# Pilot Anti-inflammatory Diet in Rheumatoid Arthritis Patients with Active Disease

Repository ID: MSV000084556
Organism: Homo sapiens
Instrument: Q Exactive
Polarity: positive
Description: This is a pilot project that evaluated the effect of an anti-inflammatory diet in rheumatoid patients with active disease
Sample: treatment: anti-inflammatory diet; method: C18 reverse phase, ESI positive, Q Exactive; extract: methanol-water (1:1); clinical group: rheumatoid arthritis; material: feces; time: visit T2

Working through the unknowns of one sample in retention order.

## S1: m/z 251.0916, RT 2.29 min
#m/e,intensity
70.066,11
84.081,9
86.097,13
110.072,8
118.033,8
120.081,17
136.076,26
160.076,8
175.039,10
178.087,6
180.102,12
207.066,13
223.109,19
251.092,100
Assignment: Mass differences fit C2H8NO4P to 110.072. Fragments with one fitting formula: 120.081 C8H10N+, 86.097 C5H12N+, 84.081 C5H10N+. Commonly read as 120.081 (phenylalanine immonium), 86.097 (leucine or isoleucine immonium), 84.081 (lysine or pipecolate immonium), though other structures fit. No confident formula. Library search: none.

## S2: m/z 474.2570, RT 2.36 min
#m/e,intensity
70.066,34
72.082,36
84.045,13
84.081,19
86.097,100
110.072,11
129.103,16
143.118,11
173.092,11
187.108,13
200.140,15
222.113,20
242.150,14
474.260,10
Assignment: Likely formula C20H35N5O8 ([M+H]+, ion C20H36N5O8+).
Assigned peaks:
474.260 precursor
242.150 C11H20N3O3+
222.113 C12H16NO3+
200.140 C9H18N3O2+
187.108 C8H15N2O3+
173.092 C7H13N2O3+
143.118 C7H15N2O+
129.103 C6H13N2O+
110.072 C5H8N3+
86.097 C5H12N+
84.081 C5H10N+
84.045 C4H6NO+
72.082 C4H10N+
70.066 C4H8N+

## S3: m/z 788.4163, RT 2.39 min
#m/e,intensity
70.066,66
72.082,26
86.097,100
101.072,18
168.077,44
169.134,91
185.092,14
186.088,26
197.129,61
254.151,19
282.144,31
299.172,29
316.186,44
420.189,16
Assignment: Tentative composition C33H58N9O13+.
Assigned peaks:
282.144 C11H18N6O3+•
254.151 C12H20N3O3+
197.129 C10H17N2O2+
186.088 C7H12N3O3+
185.092 C8H13N2O3+
169.134 C9H17N2O+
168.077 C7H10N3O2+
101.072 C4H9N2O+
86.097 C5H12N+
72.082 C4H10N+
70.066 C4H8N+

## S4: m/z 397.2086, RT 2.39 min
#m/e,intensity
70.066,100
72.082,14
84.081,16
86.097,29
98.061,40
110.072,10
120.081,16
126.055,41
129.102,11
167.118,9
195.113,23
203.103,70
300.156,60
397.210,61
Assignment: [M+H]+ of C18H28N4O6; probably O=C(O)C(CO)NC(=O)C1CCCN1C(=O)C1CCCN1C(=O)C1CCCN1 or a near isomer.
Assigned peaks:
397.210 precursor
300.156 C13H22N3O5+ (loss of C5H7NO)
203.103 C8H15N2O4+ (loss of C10H14N2O2)
195.113 C10H15N2O2+
167.118 C9H15N2O+
129.102 C6H13N2O+
126.055 C6H8NO2+
120.081 C8H10N+
110.072 C5H8N3+
98.061 C5H8NO+
86.097 C5H12N+
84.081 C5H10N+
72.082 C4H10N+
70.066 C4H8N+
Possible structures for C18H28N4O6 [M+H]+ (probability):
O=C(O)C(CO)NC(=O)C1CCCN1C(=O)C1CCCN1C(=O)C1CCCN1 (0.73)
none of these (0.27)

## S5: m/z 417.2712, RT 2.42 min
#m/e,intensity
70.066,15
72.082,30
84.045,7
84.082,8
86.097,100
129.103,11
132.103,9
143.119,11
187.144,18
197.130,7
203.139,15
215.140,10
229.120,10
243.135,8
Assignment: Likely formula C19H36N4O6 ([M+H]+, ion C19H37N4O6+). Likely class: Polypeptides.
Assigned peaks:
243.135 C11H19N2O4+ (loss of C8H18N2O2)
215.140 C10H19N2O3+
203.139 C9H19N2O3+
197.130 C10H17N2O2+
187.144 C9H19N2O2+
143.119 C7H15N2O+
132.103 C6H14NO2+
129.103 C6H13N2O+
86.097 C5H12N+
84.082 C5H10N+
84.045 C4H6NO+
72.082 C4H10N+
70.066 C4H8N+

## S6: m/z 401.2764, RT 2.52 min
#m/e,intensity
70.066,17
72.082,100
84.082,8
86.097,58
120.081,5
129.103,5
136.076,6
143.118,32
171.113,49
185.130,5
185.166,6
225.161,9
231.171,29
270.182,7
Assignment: Tentatively CCC(C)C(NC(=O)C(NC(=O)C(C)NC(=O)C(N)C(C)C)C(C)C)C(=O)O or a related isomer (C19H36N4O5, [M+H]+).
Assigned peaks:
270.182 C13H24N3O3+ (loss of C6H13NO2)
231.171 C11H23N2O3+ (loss of C8H14N2O2)
225.161 C12H21N2O2+ (loss of C7H16N2O3)
185.166 C10H21N2O+
185.130 C9H17N2O2+
171.113 C8H15N2O2+
143.118 C7H15N2O+
136.076 C8H10NO+
129.103 C6H13N2O+
120.081 C8H10N+
86.097 C5H12N+
84.082 C5H10N+
72.082 C4H10N+
70.066 C4H8N+

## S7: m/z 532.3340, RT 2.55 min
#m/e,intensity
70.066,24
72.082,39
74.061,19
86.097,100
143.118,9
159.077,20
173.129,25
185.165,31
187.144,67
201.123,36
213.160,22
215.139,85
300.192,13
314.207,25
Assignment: Likely formula C24H45N5O8 ([M+H]+, ion C24H46N5O8+). Likely class: Carboxylic acids and derivatives.
Assigned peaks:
300.192 C14H26N3O4+
215.139 C10H19N2O3+
213.160 C11H21N2O2+
201.123 C9H17N2O3+
187.144 C9H19N2O2+
185.165 C10H21N2O+
173.129 C8H17N2O2+
159.077 C6H11N2O3+
143.118 C7H15N2O+
86.097 C5H12N+
74.061 C3H8NO+
72.082 C4H10N+
70.066 C4H8N+

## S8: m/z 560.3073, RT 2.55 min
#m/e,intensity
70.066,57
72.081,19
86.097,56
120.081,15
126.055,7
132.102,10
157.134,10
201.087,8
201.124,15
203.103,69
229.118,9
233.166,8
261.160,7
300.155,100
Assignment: Fragments with one fitting formula: 157.134 C8H17N2O+, 132.102 C6H14NO2+, 126.055 C6H8NO2+, 120.081 C8H10N+, 86.097 C5H12N+, 72.081 C4H10N+, 70.066 C4H8N+. Commonly read as 120.081 (phenylalanine immonium), 86.097 (leucine or isoleucine immonium), 70.066 (proline immonium), though other structures fit. No confident formula. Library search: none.

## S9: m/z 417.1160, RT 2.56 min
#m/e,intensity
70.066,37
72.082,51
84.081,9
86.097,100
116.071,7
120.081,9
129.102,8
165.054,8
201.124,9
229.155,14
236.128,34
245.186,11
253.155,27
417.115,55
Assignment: Fragments with one fitting formula: 129.102 C6H13N2O+, 120.081 C8H10N+, 116.071 C5H10NO2+, 86.097 C5H12N+, 84.081 C5H10N+, 72.082 C4H10N+, 70.066 C4H8N+. Commonly read as 86.097 (leucine or isoleucine immonium), 70.066 (proline immonium), though other structures fit. No confident formula. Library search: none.

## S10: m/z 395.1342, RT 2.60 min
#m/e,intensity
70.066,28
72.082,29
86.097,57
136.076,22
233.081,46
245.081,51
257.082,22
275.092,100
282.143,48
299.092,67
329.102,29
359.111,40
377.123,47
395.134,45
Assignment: Fragments with one fitting formula: 136.076 C8H10NO+, 86.097 C5H12N+, 72.082 C4H10N+, 70.066 C4H8N+. Commonly read as 136.076 (tyrosine immonium), 86.097 (leucine or isoleucine immonium), 70.066 (proline immonium), though other structures fit. No confident formula. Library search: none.

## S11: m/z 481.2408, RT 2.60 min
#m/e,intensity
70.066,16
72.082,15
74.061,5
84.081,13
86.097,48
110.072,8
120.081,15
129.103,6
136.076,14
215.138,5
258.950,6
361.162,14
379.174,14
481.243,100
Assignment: Fragments with one fitting formula: 136.076 C8H10NO+, 129.103 C6H13N2O+, 120.081 C8H10N+, 86.097 C5H12N+, 84.081 C5H10N+, 74.061 C3H8NO+, 72.082 C4H10N+, 70.066 C4H8N+. Commonly read as 136.076 (tyrosine immonium), 120.081 (phenylalanine immonium), 86.097 (leucine or isoleucine immonium), though other structures fit. Formula candidates: C21H33N6O7+, score 0.10. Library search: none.

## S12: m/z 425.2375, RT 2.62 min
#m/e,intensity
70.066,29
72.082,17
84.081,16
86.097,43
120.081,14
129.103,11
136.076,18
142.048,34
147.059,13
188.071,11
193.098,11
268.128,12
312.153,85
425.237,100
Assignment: Tentative composition C18H34N4NaO6+.
Assigned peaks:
425.237 precursor
312.153 C12H23N3NaO5+ (loss of C6H11NO)
268.128 C10H19N3NaO4+ (loss of C8H15NO2)
193.098 C10H13N2O2+
188.071 C11H10NO2+
142.048 C4H9NNaO3+
136.076 C8H10NO+
129.103 C6H13N2O+
120.081 C8H10N+
86.097 C5H12N+
84.081 C5H10N+
72.082 C4H10N+
70.066 C4H8N+

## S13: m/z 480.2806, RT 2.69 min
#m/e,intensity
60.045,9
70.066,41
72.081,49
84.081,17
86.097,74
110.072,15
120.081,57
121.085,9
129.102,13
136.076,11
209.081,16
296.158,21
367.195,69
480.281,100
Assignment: Fragments with one fitting formula: 136.076 C8H10NO+, 129.102 C6H13N2O+, 120.081 C8H10N+, 86.097 C5H12N+, 84.081 C5H10N+, 72.081 C4H10N+, 70.066 C4H8N+, 60.045 C2H6NO+. Commonly read as 120.081 (phenylalanine immonium), 86.097 (leucine or isoleucine immonium), 84.081 (lysine or pipecolate immonium), though other structures fit. No confident formula. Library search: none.

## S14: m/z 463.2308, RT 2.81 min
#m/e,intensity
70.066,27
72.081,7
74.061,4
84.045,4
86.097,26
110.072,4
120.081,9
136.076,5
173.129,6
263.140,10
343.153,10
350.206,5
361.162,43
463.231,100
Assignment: Fragments with one fitting formula: 173.129 C8H17N2O2+, 136.076 C8H10NO+, 120.081 C8H10N+, 86.097 C5H12N+, 84.045 C4H6NO+, 72.081 C4H10N+, 70.066 C4H8N+. Commonly read as 120.081 (phenylalanine immonium), 86.097 (leucine or isoleucine immonium), 70.066 (proline immonium), though other structures fit. Formula candidates: C21H31N6O6+, score 0.22. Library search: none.

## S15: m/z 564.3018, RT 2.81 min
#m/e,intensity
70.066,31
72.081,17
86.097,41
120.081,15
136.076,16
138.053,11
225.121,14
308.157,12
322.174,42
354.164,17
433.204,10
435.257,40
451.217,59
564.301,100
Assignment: Likely formula C25H43N5O8 ([M+Na]+, ion C25H43N5NaO8+). This ion alone may not settle the call.
Assigned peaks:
564.301 precursor
451.217 C19H32N4NaO7+ (loss of C6H11NO)
308.157 C10H22N5O6+
225.121 C9H18N2NaO3+
138.053 C5H9NNaO2+
136.076 C8H10NO+
120.081 C8H10N+
86.097 C5H12N+
72.081 C4H10N+
70.066 C4H8N+

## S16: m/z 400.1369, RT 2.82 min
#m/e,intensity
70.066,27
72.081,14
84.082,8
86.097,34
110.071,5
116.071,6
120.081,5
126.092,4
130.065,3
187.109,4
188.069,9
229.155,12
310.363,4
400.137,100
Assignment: Fragments with one fitting formula: 130.065 C9H8N+, 126.092 C7H12NO+, 120.081 C8H10N+, 116.071 C5H10NO2+, 110.071 C5H8N3+, 86.097 C5H12N+, 84.082 C5H10N+, 72.081 C4H10N+, 70.066 C4H8N+. Commonly read as 120.081 (phenylalanine immonium), 86.097 (leucine or isoleucine immonium), 84.082 (lysine or pipecolate immonium), though other structures fit. No confident formula. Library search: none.

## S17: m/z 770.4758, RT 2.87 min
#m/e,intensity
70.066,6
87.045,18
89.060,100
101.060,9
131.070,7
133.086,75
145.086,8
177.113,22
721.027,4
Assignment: Likely formula C33H68O18 ([M+NH4]+, ion C33H72NO18+).
Assigned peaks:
177.113 C8H17O4+
145.086 C7H13O3+
133.086 C6H13O3+
131.070 C6H11O3+
101.060 C5H9O2+
89.060 C4H9O2+
87.045 C4H7O2+
Possible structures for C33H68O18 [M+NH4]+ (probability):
OCCOCCOCCOCCOCCOCC(COCCOCCOCCOCCOCCO)OCCOCCOCCOCCOCCO (0.13)
none of these (0.87)

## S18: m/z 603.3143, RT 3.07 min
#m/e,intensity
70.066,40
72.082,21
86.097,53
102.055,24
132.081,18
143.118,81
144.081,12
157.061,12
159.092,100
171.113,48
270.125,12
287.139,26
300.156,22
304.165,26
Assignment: Tentatively CC(C)CC(NC(=O)C(CCC(=O)O)NC(=O)CN)C(=O)NC(C(=O)NC(Cc1c[nH]c2ccccc12)C(=O)O)C(C)C or a related isomer (C29H42N6O8, [M+H]+). Likely class: Polypeptides.
Assigned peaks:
300.156 C13H22N3O5+
287.139 C16H19N2O3+
270.125 C15H16N3O2+
171.113 C8H15N2O2+
159.092 C10H11N2+
157.061 C6H9N2O3+
144.081 C10H10N+
143.118 C7H15N2O+
132.081 C9H10N+
102.055 C4H8NO2+
86.097 C5H12N+
72.082 C4H10N+
70.066 C4H8N+

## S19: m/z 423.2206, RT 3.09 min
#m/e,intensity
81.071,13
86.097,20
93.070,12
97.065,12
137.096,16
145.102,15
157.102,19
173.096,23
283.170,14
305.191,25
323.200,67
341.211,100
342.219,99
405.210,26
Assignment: Mass differences fit H2O to 405.210. Fragments with one fitting formula: 157.102 C12H13+, 145.102 C11H13+, 137.096 C9H13O+, 97.065 C6H9O+, 93.070 C7H9+, 86.097 C5H12N+, 81.071 C6H9+. Commonly read as 86.097 (leucine or isoleucine immonium), though other structures fit. No confident formula. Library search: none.

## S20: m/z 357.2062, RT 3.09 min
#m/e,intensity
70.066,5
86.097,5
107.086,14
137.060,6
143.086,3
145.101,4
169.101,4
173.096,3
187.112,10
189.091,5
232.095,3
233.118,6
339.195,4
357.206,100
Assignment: Fragments with one fitting formula: 169.101 C13H13+, 145.101 C11H13+, 143.086 C11H11+, 107.086 C8H11+, 86.097 C5H12N+, 70.066 C4H8N+. Commonly read as 86.097 (leucine or isoleucine immonium), 70.066 (proline immonium), though other structures fit. No confident formula. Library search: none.

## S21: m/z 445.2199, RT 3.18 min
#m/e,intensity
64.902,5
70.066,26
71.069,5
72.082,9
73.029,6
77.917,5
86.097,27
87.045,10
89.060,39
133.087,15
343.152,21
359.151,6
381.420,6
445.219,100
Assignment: Fragments with one fitting formula: 133.087 C6H13O3+, 89.060 C4H9O2+, 87.045 C4H7O2+, 73.029 C3H5O2+, 72.082 C4H10N+. Commonly read as 133.087 (polyethylene glycol unit), 89.060 (polyethylene glycol unit), though other structures fit. No confident formula. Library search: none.

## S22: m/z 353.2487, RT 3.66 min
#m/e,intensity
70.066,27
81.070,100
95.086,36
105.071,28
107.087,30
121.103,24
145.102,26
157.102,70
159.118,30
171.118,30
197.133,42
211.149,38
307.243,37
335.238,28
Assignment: Mass differences fit H2O to 335.238, CH2O2 to 307.243. Fragments with one fitting formula: 159.118 C12H15+, 157.102 C12H13+, 145.102 C11H13+, 105.071 C8H9+, 95.086 C7H11+, 81.070 C6H9+, 70.066 C4H8N+. Commonly read as 70.066 (proline immonium), though other structures fit. No confident formula. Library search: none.

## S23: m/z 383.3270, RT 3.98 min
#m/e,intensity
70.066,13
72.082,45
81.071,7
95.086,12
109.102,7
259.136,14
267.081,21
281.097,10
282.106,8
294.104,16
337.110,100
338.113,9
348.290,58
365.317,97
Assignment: Tentative composition C22H43N2O3+.
Assigned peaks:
365.317 C22H41N2O2+ (loss of H2O)
348.290 C22H38NO2+ (loss of H2O + NH3)
109.102 C8H13+
95.086 C7H11+
81.071 C6H9+
72.082 C4H10N+
70.066 C4H8N+

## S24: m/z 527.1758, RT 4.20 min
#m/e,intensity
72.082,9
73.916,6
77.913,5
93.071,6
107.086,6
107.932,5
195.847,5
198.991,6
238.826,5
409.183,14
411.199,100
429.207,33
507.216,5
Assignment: Fragments with one fitting formula: 107.086 C8H11+, 93.071 C7H9+, 72.082 C4H10N+. No confident formula. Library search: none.

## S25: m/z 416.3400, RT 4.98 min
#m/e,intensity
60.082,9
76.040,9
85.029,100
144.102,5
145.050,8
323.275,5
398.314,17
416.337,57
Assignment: Fragments with one fitting formula: 145.050 C6H9O4+, 85.029 C4H5O2+, 76.040 C2H6NO2+, 60.082 C3H10N+. Commonly read as 85.029 (the acylcarnitine marker), though other structures fit. No confident formula. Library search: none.

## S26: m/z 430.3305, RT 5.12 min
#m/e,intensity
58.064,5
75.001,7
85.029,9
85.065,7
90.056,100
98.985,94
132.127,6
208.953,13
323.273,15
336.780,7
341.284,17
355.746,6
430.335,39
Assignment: Fragments with one fitting formula: 90.056 C3H8NO2+, 85.065 C5H9O+, 85.029 C4H5O2+. No confident formula. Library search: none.

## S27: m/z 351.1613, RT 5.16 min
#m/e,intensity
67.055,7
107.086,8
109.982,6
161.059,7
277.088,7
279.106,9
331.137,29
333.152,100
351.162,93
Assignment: Mass differences fit H2O to 333.152. Fragments with one fitting formula: 107.086 C8H11+, 67.055 C5H7+. Formula candidates: C19H27O4S+, score 0.11. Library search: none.

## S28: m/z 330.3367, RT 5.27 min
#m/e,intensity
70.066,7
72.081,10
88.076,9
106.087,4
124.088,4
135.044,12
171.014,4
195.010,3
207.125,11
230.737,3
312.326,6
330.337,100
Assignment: Composition C20H44NO2+; not identified further.
Assigned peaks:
330.337 precursor
312.326 C20H42NO+ (loss of H2O)
106.087 C4H12NO2+
88.076 C4H10NO+
72.081 C4H10N+
70.066 C4H8N+
Possible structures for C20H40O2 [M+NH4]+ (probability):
eicosanoate, CCCCCCCCCCCCCCCCCCCC(=O)O (0.27)
none of these (0.73)

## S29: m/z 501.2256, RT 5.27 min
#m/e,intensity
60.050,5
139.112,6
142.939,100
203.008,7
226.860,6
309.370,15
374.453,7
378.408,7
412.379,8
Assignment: Tentative composition C25H42O4PS2+.
Assigned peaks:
139.112 C9H15O+
